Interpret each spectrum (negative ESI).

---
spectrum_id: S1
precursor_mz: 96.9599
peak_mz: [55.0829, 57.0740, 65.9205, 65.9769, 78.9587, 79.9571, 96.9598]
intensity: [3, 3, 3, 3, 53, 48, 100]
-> Likely inorganic or metal-containing ion. A better scan would help confirm this. (p = 0.78). Eluted at 3.4 min. Collision energy 35.

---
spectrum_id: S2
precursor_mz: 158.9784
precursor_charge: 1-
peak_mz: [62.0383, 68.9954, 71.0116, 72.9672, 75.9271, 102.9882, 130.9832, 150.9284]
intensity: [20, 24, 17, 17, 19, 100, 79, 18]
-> Probably not a sample metabolite as such: magnesium adduct ion, MgC3H3O6-. A better scan would help confirm this. (p = 0.84). Eluted at 3.4 min. Collision energy 35.

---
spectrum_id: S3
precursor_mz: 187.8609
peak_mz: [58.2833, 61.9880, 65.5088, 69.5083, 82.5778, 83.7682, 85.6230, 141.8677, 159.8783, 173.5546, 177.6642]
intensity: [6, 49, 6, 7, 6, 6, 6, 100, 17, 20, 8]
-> Likely inorganic or metal-containing ion. A better scan would help confirm this. (p = 0.78). Eluted at 3.4 min. Collision energy 35.

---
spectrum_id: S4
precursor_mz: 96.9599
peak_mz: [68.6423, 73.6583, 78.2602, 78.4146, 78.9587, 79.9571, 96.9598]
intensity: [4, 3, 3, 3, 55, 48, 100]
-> Likely inorganic or metal-containing ion. A better scan would help confirm this. (p = 0.78). Eluted at 3.5 min. Collision energy 35.

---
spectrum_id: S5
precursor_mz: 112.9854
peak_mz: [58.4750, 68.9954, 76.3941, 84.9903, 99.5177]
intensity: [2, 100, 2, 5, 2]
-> Likely Trifluoroacetic acid, O=C(O)C(F)(F)F (C2HF3O2, [M-H]-). Class: Carboxylic acids and derivatives. (p = 0.81). Eluted at 3.5 min. Collision energy 35.
Chance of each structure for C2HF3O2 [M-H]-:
Trifluoroacetic acid, O=C(O)C(F)(F)F: 0.81
none of these: 0.19
Assigned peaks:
68.9954 CF3- loss of CO2
84.9903 CF3O- loss of CO

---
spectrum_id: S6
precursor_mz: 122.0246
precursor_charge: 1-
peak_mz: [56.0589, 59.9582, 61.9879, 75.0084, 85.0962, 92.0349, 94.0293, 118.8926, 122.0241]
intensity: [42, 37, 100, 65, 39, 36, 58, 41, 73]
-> Tentative composition C6H4NO2-. A better scan would help confirm this. Much of the strong signal is not assigned to this ion. Eluted at 3.0 min. Collision energy 35.

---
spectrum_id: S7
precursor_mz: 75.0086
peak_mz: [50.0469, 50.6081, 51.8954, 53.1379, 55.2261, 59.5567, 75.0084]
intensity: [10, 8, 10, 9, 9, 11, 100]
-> Composition C2H3O3-; not identified further. A better scan would help confirm this. Eluted at 3.3 min. Collision energy 35.

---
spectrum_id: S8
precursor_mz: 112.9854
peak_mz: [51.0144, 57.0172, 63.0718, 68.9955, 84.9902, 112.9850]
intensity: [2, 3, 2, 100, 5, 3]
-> Tentatively Trifluoroacetic acid, O=C(O)C(F)(F)F (C2HF3O2, [M-H]-). (p = 0.51). Eluted at 3.2 min. Collision energy 35.
Chance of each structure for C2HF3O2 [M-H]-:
Trifluoroacetic acid, O=C(O)C(F)(F)F: 0.51
none of these: 0.49
Assigned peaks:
68.9955 CF3- loss of CO2
84.9902 CF3O- loss of CO
112.9850 C2F3O2- precursor

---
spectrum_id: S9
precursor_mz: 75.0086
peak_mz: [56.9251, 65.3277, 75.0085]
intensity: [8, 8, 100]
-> Composition C2H3O3-; not identified further. A better scan would help confirm this. Eluted at 3.2 min. Collision energy 35.

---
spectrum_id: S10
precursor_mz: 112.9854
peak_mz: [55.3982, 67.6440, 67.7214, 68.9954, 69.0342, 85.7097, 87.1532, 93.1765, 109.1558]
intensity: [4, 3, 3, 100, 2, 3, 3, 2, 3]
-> Likely Trifluoroacetic acid, O=C(O)C(F)(F)F (C2HF3O2, [M-H]-). Class: Carboxylic acids and derivatives. A better scan would help confirm this. (p = 0.76). Eluted at 2.9 min. Collision energy 35.
Chance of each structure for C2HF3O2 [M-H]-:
Trifluoroacetic acid, O=C(O)C(F)(F)F: 0.76
none of these: 0.24
Assigned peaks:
68.9954 CF3- loss of CO2

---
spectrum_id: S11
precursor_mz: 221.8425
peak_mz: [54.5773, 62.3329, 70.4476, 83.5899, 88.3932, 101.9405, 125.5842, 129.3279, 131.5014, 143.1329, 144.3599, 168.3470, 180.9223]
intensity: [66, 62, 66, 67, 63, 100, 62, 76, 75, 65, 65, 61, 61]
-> Likely inorganic or metal-containing ion. A better scan would help confirm this. (p = 0.78). Eluted at 3.5 min. Collision energy 35.

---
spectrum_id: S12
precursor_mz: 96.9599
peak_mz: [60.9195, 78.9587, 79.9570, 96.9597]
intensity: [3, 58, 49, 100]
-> Likely inorganic or metal-containing ion. A better scan would help confirm this. (p = 0.78). Eluted at 2.9 min. Collision energy 35.

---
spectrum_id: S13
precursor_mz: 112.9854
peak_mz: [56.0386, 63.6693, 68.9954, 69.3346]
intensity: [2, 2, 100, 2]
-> Likely Trifluoroacetic acid, O=C(O)C(F)(F)F (C2HF3O2, [M-H]-). Class: Carboxylic acids and derivatives. A better scan would help confirm this. (p = 0.77). Eluted at 3.4 min. Collision energy 35.
Chance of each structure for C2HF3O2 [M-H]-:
Trifluoroacetic acid, O=C(O)C(F)(F)F: 0.77
none of these: 0.23
Assigned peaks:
68.9954 CF3- loss of CO2

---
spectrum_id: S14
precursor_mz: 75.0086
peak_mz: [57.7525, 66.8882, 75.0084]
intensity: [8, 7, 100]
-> Composition C2H3O3-; not identified further. A better scan would help confirm this. Eluted at 3.0 min. Collision energy 35.

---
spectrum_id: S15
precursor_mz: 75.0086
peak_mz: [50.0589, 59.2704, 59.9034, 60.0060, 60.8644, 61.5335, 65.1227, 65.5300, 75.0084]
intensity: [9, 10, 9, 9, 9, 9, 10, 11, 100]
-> Composition C2H3O3-; not identified further. A better scan would help confirm this. Eluted at 3.2 min. Collision energy 35.

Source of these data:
Organism: Vibrio cholerae
Mass spectrometer: Thermo Fusion Orbitrap
Material: bacterial cells
Method: rp neg
Strain: N16961 background
Sample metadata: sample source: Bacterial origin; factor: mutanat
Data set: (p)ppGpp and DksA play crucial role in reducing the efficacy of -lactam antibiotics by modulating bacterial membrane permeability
